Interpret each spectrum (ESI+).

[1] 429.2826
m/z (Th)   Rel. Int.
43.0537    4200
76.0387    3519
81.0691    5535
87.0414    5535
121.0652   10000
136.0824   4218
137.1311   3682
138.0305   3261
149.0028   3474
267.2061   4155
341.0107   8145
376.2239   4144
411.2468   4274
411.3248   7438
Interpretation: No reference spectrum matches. No formula scored well. Fragments with one fitting formula: 121.0652 C8H9O+, 76.0387 C2H6NO2+, 43.0537 C3H7+.

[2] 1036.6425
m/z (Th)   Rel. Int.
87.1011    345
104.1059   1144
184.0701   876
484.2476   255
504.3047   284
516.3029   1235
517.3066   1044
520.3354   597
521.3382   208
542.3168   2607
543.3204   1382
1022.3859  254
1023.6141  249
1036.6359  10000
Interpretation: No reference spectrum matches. No formula scored well. Fragments with one fitting formula: 104.1059 C5H14NO+.

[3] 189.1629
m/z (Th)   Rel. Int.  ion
43.0557    1273
55.0542    2559       C4H7+ (loss of C10H14)
79.0520    1600
81.0687    881        C6H9+ (loss of C8H12)
85.0266    1368
91.0534    10000      C7H7+ (loss of C7H14)
96.9527    812
98.9869    1154
105.0696   2703       C8H9+ (loss of C6H12)
107.0838   964
109.1002   1033       C8H13+ (loss of C6H8)
110.9776   829
119.0862   3052       C9H11+ (loss of C5H10)
147.1171   915        C11H15+ (loss of C3H6)
Interpretation: Tentative composition C14H21+. Confidence 0.86.

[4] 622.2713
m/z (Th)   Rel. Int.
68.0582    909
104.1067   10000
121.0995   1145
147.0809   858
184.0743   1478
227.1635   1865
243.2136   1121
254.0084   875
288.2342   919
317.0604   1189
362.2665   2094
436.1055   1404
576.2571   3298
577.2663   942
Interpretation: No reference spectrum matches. No formula scored well. Fragments with one fitting formula: 104.1067 C5H14NO+.

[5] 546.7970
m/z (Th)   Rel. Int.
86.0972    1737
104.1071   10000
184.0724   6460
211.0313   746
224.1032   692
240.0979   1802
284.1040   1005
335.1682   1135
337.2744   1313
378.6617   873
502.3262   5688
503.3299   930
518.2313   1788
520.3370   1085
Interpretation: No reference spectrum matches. No formula scored well. Fragments with one fitting formula: 104.1071 C5H14NO+, 86.0972 C5H12N+.

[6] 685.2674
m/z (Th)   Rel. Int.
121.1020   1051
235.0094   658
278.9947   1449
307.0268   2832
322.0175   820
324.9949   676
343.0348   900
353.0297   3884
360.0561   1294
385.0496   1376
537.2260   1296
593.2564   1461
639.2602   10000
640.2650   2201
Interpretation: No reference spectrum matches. Candidate ion formulas, none certain: C27H45N2O18+ (score 0.63, explains 94%). Under C27H45N2O18+: fragment formulas: 639.2602 C26H43N2O16+, 593.2564 C25H41N2O14+, 537.2260 C22H37N2O13+, 360.0561 C13H14NO11+, 322.0175 C13H8NO9+, 307.0268 C5H11N2O13+, 278.9947 C3H7N2O13+, 235.0094 C7H7O9+, 121.1020 C9H13+. Mass differences fit CH2O2 to 639.2602.

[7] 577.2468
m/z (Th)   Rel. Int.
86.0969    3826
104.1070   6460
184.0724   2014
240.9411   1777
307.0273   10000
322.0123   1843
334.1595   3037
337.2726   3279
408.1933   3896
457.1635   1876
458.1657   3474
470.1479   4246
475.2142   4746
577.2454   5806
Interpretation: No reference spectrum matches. No formula scored well. Fragments with one fitting formula: 104.1070 C5H14NO+, 86.0969 C5H12N+.

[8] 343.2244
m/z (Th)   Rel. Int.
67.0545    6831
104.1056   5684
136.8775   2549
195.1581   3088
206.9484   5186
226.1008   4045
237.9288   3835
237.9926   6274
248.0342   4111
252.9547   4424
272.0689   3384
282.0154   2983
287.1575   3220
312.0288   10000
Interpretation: Tentative composition C17H31N2O5+. This spectrum alone may not be enough to confirm it. Some main peaks are unassigned, so the spectrum may be mixed.

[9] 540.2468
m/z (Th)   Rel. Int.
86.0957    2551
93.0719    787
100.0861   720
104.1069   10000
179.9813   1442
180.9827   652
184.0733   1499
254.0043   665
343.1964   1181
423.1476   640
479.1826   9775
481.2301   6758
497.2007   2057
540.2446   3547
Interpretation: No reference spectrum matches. No formula scored well. Fragments with one fitting formula: 104.1069 C5H14NO+, 100.0861 C4H10N3+, 86.0957 C5H12N+.

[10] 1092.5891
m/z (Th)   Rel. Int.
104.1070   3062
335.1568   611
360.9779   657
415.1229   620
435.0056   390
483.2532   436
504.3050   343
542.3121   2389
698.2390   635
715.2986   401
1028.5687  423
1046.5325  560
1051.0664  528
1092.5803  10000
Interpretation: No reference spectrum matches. No formula scored well. Mass differences fit CH2O2 + H2O to 1028.5687. Fragments with one fitting formula: 104.1070 C5H14NO+.

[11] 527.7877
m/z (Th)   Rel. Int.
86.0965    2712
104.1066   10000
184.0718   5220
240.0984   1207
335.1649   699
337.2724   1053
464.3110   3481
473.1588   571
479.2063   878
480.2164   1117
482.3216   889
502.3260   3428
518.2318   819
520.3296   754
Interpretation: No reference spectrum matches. No formula scored well. Fragments with one fitting formula: 104.1066 C5H14NO+, 86.0965 C5H12N+.

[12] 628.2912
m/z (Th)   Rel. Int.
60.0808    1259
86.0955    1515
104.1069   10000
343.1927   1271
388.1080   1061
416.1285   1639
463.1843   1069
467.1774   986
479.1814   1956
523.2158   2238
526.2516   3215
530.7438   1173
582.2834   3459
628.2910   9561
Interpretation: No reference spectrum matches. No formula scored well. Mass differences fit CH2O2 to 582.2834. Fragments with one fitting formula: 104.1069 C5H14NO+, 86.0955 C5H12N+, 60.0808 C3H10N+.

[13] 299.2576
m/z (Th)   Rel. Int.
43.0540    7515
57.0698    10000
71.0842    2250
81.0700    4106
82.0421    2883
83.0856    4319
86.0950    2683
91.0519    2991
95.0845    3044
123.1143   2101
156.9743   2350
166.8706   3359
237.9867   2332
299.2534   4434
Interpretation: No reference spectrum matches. No formula scored well. Fragments with one fitting formula: 83.0856 C6H11+, 81.0700 C6H9+, 57.0698 C4H9+, 43.0540 C3H7+.

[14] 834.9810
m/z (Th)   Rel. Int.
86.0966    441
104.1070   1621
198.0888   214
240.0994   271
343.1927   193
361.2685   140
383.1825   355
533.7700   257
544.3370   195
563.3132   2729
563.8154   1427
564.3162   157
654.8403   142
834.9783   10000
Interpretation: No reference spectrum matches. No formula scored well. Fragments with one fitting formula: 104.1070 C5H14NO+, 86.0966 C5H12N+.

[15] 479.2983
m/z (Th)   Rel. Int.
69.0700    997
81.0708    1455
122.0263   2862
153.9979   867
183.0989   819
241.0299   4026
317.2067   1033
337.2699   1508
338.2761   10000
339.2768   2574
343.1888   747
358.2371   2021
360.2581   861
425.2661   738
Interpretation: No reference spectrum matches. No formula scored well. Mass differences fit C2H8NO4P to 338.2761. Fragments with one fitting formula: 81.0708 C6H9+, 69.0700 C5H9+.

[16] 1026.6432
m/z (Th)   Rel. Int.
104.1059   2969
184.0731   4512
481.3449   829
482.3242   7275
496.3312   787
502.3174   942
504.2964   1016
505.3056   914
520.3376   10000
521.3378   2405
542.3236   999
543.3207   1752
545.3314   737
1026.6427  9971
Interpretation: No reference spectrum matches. No formula scored well. Fragments with one fitting formula: 104.1059 C5H14NO+.

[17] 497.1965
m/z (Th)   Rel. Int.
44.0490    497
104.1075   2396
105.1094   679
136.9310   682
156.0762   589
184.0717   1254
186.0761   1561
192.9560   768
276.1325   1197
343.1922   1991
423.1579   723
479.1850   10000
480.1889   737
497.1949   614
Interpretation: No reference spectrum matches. Candidate ion formulas, none certain: C23H33N2O8S+ (score 0.16, explains 75%). Mass differences fit H2O to 479.1850. Fragments with one fitting formula: 104.1075 C5H14NO+.

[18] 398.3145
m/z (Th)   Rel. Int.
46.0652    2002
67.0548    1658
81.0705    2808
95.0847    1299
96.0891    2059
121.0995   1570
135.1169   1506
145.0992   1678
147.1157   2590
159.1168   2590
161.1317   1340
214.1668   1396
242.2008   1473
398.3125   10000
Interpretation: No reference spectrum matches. No formula scored well. Fragments with one fitting formula: 159.1168 C12H15+, 135.1169 C10H15+, 81.0705 C6H9+, 67.0548 C5H7+, 46.0652 C2H8N+.

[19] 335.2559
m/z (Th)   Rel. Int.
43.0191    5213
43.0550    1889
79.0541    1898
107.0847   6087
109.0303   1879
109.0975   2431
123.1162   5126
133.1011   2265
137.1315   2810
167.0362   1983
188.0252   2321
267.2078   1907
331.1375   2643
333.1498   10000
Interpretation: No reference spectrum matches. No formula scored well. Fragments with one fitting formula: 133.1011 C10H13+, 123.1162 C9H15+, 79.0541 C6H7+, 43.0550 C3H7+.

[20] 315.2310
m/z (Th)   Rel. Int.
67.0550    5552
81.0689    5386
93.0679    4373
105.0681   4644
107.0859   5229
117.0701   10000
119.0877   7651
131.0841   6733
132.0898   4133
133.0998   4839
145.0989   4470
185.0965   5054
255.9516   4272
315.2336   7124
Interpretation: Tentative composition C21H31O2+. This spectrum alone may not be enough to confirm it. Some main peaks are unassigned, so the spectrum may be mixed.

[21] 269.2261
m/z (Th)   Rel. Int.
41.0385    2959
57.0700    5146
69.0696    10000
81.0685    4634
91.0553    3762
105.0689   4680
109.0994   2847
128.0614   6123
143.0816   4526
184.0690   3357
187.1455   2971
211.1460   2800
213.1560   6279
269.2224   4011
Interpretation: Tentative composition C20H29+.

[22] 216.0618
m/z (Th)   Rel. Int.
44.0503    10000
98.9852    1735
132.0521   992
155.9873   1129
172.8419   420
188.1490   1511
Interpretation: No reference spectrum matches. Candidate ion formulas, none certain: C7H10N3O5+ (score 0.17, explains 52%); C5H15NO6P+ (score 0.09, explains 51%). Fragments with one fitting formula: 44.0503 C2H6N+.

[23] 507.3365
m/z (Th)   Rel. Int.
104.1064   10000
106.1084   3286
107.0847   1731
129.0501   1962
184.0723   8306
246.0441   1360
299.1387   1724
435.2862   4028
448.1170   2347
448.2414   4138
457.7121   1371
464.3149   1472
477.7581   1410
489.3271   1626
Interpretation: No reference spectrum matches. No formula scored well. Mass differences fit H2O to 489.3271. Fragments with one fitting formula: 104.1064 C5H14NO+.

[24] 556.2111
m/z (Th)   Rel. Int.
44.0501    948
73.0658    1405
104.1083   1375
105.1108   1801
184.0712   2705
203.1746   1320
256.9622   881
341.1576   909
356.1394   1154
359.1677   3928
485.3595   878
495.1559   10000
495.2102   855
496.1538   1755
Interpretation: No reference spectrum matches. No formula scored well. Fragments with one fitting formula: 73.0658 C4H9O+, 44.0501 C2H6N+.

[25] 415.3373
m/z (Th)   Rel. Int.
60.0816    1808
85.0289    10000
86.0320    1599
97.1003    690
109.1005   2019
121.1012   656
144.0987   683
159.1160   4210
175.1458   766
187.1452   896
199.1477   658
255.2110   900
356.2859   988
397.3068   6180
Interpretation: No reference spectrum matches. No formula scored well. Fragments with one fitting formula: 121.1012 C9H13+, 109.1005 C8H13+, 97.1003 C7H13+, 85.0289 C4H5O2+, 60.0816 C3H10N+.

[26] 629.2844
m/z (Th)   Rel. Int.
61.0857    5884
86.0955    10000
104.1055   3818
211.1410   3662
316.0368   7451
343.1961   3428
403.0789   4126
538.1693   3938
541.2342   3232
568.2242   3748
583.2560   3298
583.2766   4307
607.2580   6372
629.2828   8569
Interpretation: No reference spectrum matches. No formula scored well. Mass differences fit CH2O2 to 583.2766. Fragments with one fitting formula: 86.0955 C5H12N+.

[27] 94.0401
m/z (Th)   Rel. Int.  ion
40.0182    3279       C2H2N+ (loss of C2H2N2)
50.0143    3364
52.0184    4939       C3H2N+ (loss of CH2N2)
67.0294    5801       C3H3N2+ (loss of HCN)
67.0840    365
67.0938    537
77.0383    2627
78.0413    3848
79.9821    612
94.0393    10000      C4H4N3+ (precursor)
Interpretation: C4H4N3+; most likely C4H3N3 as [M+H]+. No structure assigned. Confidence 0.90.
Chance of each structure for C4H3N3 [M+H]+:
1H-imidazole-5-carbonitrile, N#Cc1cnc[nH]1: 8%
2-(aminomethylidene)propanedinitrile, N#CC(C#N)=CN: 7%
none of these: 85%

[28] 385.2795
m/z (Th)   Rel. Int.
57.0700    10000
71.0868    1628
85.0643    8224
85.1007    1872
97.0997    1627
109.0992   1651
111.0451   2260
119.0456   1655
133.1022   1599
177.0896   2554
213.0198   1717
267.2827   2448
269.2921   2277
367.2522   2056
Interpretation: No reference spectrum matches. No formula scored well. Fragments with one fitting formula: 133.1022 C10H13+, 111.0451 C6H7O2+, 85.1007 C6H13+, 57.0700 C4H9+.

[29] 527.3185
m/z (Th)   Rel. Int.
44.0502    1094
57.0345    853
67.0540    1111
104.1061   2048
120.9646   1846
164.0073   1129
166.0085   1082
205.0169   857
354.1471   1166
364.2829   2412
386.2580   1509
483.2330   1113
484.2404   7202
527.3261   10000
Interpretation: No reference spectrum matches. No formula scored well. Fragments with one fitting formula: 104.1061 C5H14NO+, 67.0540 C5H7+, 57.0345 C3H5O+, 44.0502 C2H6N+.

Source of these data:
Sample origin: Homo sapiens
Instrument: 6545 Q-TOF LC/MS
Study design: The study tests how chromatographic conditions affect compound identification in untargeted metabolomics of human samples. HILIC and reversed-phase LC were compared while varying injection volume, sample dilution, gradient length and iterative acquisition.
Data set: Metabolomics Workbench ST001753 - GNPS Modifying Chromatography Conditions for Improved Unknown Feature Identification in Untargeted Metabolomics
